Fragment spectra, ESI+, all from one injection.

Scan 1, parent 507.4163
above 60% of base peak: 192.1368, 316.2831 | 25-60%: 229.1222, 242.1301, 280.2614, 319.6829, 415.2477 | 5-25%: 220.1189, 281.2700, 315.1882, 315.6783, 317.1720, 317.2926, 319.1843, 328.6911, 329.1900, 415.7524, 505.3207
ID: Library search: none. Formula candidates: C30H55N2O4+, score 0.11. Observed at 288 s.

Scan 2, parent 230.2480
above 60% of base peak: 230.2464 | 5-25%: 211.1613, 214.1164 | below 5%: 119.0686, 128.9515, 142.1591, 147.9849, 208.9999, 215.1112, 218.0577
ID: Likely formula C14H31NO ([M+H]+, ion C14H32NO+). Observed at 293 s.

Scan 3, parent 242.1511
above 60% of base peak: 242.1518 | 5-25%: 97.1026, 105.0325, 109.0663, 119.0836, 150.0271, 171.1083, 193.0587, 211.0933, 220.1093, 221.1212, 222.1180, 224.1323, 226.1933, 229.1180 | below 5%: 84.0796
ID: Composition C14H21NNaO+; not identified further. This ion alone may not settle the call. Observed at 297 s.
